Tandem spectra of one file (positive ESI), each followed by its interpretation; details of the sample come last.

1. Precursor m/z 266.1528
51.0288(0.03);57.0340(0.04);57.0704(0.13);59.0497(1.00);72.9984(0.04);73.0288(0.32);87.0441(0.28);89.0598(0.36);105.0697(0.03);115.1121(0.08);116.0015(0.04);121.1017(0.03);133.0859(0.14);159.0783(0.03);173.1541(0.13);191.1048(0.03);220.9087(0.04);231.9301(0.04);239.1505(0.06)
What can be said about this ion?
Low-mass fragments fit 173.1541 C10H21O2+, 115.1121 C7H15O+, 89.0598 C4H9O2+, 87.0441 C4H7O2+, 73.0288 C3H5O2+, 59.0497 C3H7O+, 57.0704 C4H9+. Often a marker: 89.0598 (polyethylene glycol unit); isomers are possible. Ranked ion formulas (unconfirmed): C10H24N3O3S+, score 0.45. Observed at 244 s.

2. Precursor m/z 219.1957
55.0549(0.33) "C4H7+";57.0704(0.50) "C4H9+";78.9908(0.03);82.9453(0.28);83.0859(0.18) "C6H11+";87.0444(0.34) "C4H7O2+";89.0600(1.00);90.9767(0.07);101.0962(0.23) "C6H13O+";107.0701(0.24) "C4H11O3+";136.9311(0.03);145.1224(0.04) "C8H17O2+";149.0132(0.04);160.0870(0.04);169.1062(0.04);172.9529(0.09);178.9152(0.04)
Which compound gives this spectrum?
Tentatively 1-[2-(2-butoxyethoxy)ethoxy]butane, CCCCOCCOCCOCCCC (C12H26O3, [M+H]+). Class: Organooxygen compounds. (p = 0.69). Observed at 300 s.
Structure candidates for C12H26O3 [M+H]+, most likely first: 1-[2-(2-butoxyethoxy)ethoxy]butane, CCCCOCCOCCOCCCC (0.69); something else (0.31)

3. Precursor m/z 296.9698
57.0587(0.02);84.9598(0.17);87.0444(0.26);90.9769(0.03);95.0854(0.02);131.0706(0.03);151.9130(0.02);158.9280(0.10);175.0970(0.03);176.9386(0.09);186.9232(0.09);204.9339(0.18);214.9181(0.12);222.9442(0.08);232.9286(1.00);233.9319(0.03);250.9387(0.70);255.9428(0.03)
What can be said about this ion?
Reads as inorganic or metal-containing ion. (p = 0.80). Observed at 227 s.

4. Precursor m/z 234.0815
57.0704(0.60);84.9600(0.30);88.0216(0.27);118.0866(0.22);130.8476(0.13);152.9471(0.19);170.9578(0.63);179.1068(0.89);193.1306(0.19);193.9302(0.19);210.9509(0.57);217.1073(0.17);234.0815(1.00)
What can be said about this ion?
Low-mass fragments fit 118.0866 C5H12NO2+, 57.0704 C4H9+. Observed at 178 s.

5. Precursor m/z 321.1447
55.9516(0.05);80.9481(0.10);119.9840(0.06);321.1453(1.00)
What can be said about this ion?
Best ion formula, uncertain: C16H21N2O5+. Observed at 253 s.

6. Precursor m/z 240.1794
57.0704(0.02);59.0496(0.14) "C3H7O+";67.0546(0.02);73.0288(0.26) "C3H5O2+";89.0598(1.00) "C4H9O2+";90.0631(0.04);105.0336(0.29);107.0847(0.03);109.0653(0.02);109.1016(0.02);123.0808(0.03);133.0860(0.38);151.0967(0.04);163.0755(0.19);164.0790(0.04);177.1123(0.03);195.1230(0.32) "C8H19O5+";223.1173(0.03)
What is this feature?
Best ion formula, uncertain: C10H26NO5+. Class: Organooxygen compounds. (p = 0.68). Observed at 198 s.
Structure candidates for C10H22O5 [M+NH4]+, most likely first: 3,6,9,12-Tetraoxatetradecan-1-ol, CCOCCOCCOCCOCCO (0.26); Tetraglyme, COCCOCCOCCOCCOC (0.05); something else (0.69)

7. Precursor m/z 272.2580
69.0701(0.04);81.0700(0.04) "C6H9+";84.9599(0.06);86.0969(0.02);95.0857(0.11) "C7H11+";106.0043(0.03);107.0853(0.04);118.9523(0.03);183.1008(0.03);192.9099(0.04);208.9560(0.05);230.1410(0.05);232.9292(0.04);248.8994(0.05);254.2479(1.00) "C16H32NO+";255.2509(0.22);266.9107(0.03);272.2580(0.12) "C16H34NO2+ precursor"
Which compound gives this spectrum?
Likely formula C16H33NO2 ([M+H]+, ion C16H34NO2+). (p = 0.88). Observed at 193 s.

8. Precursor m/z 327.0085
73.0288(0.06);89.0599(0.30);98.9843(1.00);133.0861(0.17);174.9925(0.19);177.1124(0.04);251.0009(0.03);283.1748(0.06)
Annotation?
The ion is C9H19Cl3O4P+. Class: Organic phosphoric acids and derivatives. This scan alone may not settle the call. (p = 0.96). Observed at 277 s.
Structure candidates for C9H18Cl3O4P [M+H]+, most likely first: Tris(1-chloro-2-propyl)phosphate, CC(CCl)OP(=O)(OC(C)CCl)OC(C)CCl (0.25); bis(1-chloropropan-2-yl) 2-chloropropyl phosphate, CC(Cl)COP(=O)(OC(C)CCl)OC(C)CCl (0.04); Tris(2-chloropropyl) phosphate, CC(Cl)COP(=O)(OCC(C)Cl)OCC(C)Cl (0.03); something else (0.68)

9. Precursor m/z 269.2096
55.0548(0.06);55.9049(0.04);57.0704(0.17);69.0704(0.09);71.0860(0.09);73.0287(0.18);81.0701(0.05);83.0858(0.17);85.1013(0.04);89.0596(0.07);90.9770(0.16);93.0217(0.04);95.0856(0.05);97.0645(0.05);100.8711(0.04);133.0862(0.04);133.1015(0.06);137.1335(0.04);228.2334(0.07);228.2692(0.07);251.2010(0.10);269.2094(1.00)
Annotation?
Low-mass fragments fit 133.0862 C6H13O3+, 95.0856 C7H11+, 89.0596 C4H9O2+, 85.1013 C6H13+, 83.0858 C6H11+, 81.0701 C6H9+, 73.0287 C3H5O2+, 71.0860 C5H11+, 69.0704 C5H9+, 57.0704 C4H9+, 55.0548 C4H7+. Often a marker: 133.0862 (polyethylene glycol unit), 89.0596 (polyethylene glycol unit); isomers are possible. Observed at 306 s.

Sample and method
MS platform: Q Exactive
Method: C18 UHPLC, Q Exactive, positive mode
Run type: blank
Project: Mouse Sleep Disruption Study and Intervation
Keywords: Sleep Disruption
